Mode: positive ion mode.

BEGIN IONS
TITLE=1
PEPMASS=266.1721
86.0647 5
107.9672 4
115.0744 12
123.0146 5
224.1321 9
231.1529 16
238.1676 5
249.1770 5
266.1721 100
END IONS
Ion formula C13H25NNaO3+; adduct and structure open. Another ion of the same compound would help confirm this. It comes off at 0.4 min.

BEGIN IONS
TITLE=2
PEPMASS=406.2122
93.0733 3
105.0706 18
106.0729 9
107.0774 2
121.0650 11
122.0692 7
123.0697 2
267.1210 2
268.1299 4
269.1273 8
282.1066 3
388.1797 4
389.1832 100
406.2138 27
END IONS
Tentative composition C22H30NO6+. What was isolated is the M+2 isotope of that ion. Confidence 0.55. It comes off at 0.5 min.

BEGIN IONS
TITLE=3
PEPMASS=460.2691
74.0981 7
107.0871 1
119.0859 34 C9H11+
135.0803 10 C9H11O+
147.0637 1
281.1395 7 C15H21O5+
295.1162 1
397.2012 1
415.2110 50 C24H31O6+ (C2H7N lost)
460.2687 100 C26H38NO6+ precursor
END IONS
Tentative composition C26H38NO6+. Confidence 0.59. It comes off at 0.5 min.

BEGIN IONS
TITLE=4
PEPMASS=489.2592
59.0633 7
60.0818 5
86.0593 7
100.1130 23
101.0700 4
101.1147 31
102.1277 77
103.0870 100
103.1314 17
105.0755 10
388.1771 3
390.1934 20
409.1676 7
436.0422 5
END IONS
Small ions: 103.0870 C4H11N2O+, 102.1277 C6H16N+, 100.1130 C6H14N+, 86.0593 C4H8NO+. It comes off at 0.5 min.

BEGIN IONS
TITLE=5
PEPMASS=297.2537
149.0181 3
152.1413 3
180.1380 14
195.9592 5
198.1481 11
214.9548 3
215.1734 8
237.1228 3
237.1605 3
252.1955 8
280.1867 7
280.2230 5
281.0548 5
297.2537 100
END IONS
C17H33N2O2+; most likely C17H32N2O2 as [M+H]+. No structure assigned. It comes off at 0.5 min.

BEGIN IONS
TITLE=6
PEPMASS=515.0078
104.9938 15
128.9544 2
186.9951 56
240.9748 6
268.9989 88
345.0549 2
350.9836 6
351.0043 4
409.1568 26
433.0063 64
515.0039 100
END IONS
Likely salt cluster ion: C12H18O12Na7+. Confidence 0.92. It comes off at 0.4 min.

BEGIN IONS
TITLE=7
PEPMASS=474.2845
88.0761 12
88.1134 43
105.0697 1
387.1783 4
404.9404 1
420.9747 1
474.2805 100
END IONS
Tentative formulas, best first: C27H40NO6+ (81% of fragment height). Small ions: 88.1134 C5H14N+, 88.0761 C4H10NO+. It comes off at 0.5 min.

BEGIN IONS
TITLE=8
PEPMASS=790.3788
105.0705 6 C8H9+
121.0648 3
267.1222 8 C14H19O5+
281.1014 2
369.1689 2
387.1805 100 C22H27O6+
404.2074 54 C22H30NO6+
790.3778 23 C44H56NO12+ precursor
END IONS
Tentative composition C44H56NO12+. Another ion of the same compound would help confirm this. Confidence 0.62. It comes off at 0.5 min.

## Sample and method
Material: lipid standards
Run type: standard
Method: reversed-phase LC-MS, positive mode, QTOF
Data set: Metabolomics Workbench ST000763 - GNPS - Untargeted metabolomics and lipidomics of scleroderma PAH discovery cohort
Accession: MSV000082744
